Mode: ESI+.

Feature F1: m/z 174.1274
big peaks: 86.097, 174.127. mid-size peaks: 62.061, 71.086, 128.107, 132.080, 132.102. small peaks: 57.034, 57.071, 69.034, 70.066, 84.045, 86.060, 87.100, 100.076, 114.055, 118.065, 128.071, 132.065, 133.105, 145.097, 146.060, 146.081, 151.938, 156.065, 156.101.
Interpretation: Tentative composition C12H16N+. The spectrum may be mixed. Eluted at 586 s. CE 30.

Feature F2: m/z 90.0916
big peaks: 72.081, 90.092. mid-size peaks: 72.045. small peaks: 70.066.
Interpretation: [M+H]+ of C4H11NO, probably Dimethylethanolamine, CN(C)CCO. Class: Organonitrogen compounds. The spectrum may be mixed. Eluted at 586 s. CE 30.
Possible structures for C4H11NO [M+H]+ (probability): Dimethylethanolamine, CN(C)CCO (76%) | none of these (24%)
Annotated peaks: m/z 90.092 C4H12NO+ (precursor) | m/z 72.081 C4H10N+

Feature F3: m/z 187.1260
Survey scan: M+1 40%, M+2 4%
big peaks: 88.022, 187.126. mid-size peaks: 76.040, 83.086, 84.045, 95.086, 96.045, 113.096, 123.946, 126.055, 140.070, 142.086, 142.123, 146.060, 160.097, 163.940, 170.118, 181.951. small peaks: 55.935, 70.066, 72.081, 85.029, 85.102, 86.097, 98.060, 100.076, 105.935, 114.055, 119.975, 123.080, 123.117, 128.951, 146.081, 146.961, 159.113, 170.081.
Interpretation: By mass alone: 123.117 C9H15+, 95.086 C7H11+, 86.097 C5H12N+, 85.102 C6H13+, 83.086 C6H11+, 72.081 C4H10N+. Eluted at 586 s. CE 30.

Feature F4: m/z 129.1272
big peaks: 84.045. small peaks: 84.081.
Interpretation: Tentative composition C8H17O+. This ion alone may not settle the call. Much of the strong signal is not assigned to this ion. The spectrum may be mixed. Eluted at 586 s. CE 30.

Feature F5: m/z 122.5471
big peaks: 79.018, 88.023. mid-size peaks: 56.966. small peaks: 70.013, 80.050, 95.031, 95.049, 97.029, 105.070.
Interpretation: Unassigned. The spectrum may be mixed. Eluted at 587 s. CE 30.

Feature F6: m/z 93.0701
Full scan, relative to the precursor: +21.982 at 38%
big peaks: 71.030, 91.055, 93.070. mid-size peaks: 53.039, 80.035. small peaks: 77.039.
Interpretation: By mass alone: 91.055 C7H7+, 77.039 C6H5+. Commonly read as 91.055 (benzyl or tropylium), though other structures fit. Eluted at 587 s. CE 30.

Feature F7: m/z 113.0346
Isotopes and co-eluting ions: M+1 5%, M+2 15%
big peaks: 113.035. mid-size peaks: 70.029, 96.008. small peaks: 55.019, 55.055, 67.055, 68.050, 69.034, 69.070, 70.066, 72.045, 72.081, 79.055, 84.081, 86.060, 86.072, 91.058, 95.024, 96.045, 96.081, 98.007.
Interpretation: [M+H]+ of C4H4N2O2; best candidate, uncertain: Uracil, O=c1cc[nH]c(=O)[nH]1. Eluted at 587 s. CE 30.
Possible structures for C4H4N2O2 [M+H]+ (probability): Uracil, O=c1cc[nH]c(=O)[nH]1 (56%) | none of these (44%)
Annotated peaks: m/z 113.035 C4H5N2O2+ (precursor) | m/z 96.008 C4H2NO2+ | m/z 95.024 C4H3N2O+ | m/z 70.029 C3H4NO+ | m/z 55.019 C3H3O+

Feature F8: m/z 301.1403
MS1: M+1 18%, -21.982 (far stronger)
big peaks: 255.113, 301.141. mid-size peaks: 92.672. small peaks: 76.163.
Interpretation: Tentative composition C16H22NaO4+. This scan alone may not settle the call. Eluted at 587 s. CE 30.

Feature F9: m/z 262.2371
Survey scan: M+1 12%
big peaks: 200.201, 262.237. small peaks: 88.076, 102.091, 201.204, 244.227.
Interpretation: [M+H]+ of C14H31NO3, probably 2-[2-(2-hydroxyethoxy)ethyl-octylamino]ethanol, CCCCCCCCN(CCO)CCOCCO. Class: Organonitrogen compounds. Eluted at 588 s. CE 30.
Possible structures for C14H31NO3 [M+H]+ (probability): 2-[2-(2-hydroxyethoxy)ethyl-octylamino]ethanol, CCCCCCCCN(CCO)CCOCCO (70%) | none of these (30%)
Annotated peaks: m/z 262.237 C14H32NO3+ (precursor) | m/z 244.227 C14H30NO2+ | m/z 200.201 C12H26NO+ (piece *CCN(CCO)CCCCCCCC) | m/z 102.091 C5H12NO+ | m/z 88.076 C4H10NO+

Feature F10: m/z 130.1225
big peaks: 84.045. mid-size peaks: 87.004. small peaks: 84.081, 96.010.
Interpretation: Tentative composition C7H16NO+. Much of the strong signal is not assigned to this ion. The spectrum may be mixed. Eluted at 588 s. CE 30.

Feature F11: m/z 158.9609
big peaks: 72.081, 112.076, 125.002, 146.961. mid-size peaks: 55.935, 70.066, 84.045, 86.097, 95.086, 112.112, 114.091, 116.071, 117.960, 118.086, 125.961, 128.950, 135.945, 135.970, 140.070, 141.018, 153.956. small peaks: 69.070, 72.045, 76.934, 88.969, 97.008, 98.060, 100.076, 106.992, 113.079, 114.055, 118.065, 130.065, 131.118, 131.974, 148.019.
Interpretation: Precursor loses CH2O to 128.950. Eluted at 589 s. CE 30.

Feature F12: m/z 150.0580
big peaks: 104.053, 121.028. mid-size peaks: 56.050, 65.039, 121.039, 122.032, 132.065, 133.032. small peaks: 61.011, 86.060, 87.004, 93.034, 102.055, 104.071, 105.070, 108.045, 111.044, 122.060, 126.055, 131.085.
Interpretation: Precursor loses CH2O2 to 104.053. By mass alone: 104.071 C4H10NO2+, 102.055 C4H8NO2+. The spectrum may be mixed. Eluted at 589 s. CE 30.

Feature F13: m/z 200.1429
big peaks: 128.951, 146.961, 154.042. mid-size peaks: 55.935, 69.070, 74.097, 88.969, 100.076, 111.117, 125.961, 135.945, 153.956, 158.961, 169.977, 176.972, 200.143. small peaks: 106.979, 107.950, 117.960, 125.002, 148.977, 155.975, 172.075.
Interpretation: Reads as inorganic or metal-containing ion. This scan alone may not settle the call. The spectrum may be mixed. Eluted at 590 s. CE 30.

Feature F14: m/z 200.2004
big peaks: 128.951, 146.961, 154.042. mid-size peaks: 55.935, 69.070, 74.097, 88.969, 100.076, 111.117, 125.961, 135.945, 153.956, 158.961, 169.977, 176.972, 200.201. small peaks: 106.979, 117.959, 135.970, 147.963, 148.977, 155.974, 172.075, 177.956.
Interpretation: Ion C12H26NO+, likely [M+H]+ of C12H25NO; structure open. Much of the strong signal is not assigned to this ion. The spectrum may be mixed. Eluted at 590 s. CE 30.

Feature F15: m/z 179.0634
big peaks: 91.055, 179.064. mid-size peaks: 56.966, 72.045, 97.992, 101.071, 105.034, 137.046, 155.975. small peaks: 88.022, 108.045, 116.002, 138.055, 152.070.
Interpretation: By mass alone: 91.055 C7H7+. Commonly read as 91.055 (benzyl or tropylium), though other structures fit. The spectrum may be mixed. Eluted at 590 s. CE 30.

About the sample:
Sample origin: Mus musculus
Instrument: Thermo Q Exactive Orbitrap
Study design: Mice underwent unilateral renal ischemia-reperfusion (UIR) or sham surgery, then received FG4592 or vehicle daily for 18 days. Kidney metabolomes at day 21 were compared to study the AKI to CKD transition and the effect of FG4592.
Treatment: unilateral ischemia-reperfusion (UIR)
Time: day 21 after surgery
Strain: C57BL/6
Method: positive mode
Material: kidney
Dataset: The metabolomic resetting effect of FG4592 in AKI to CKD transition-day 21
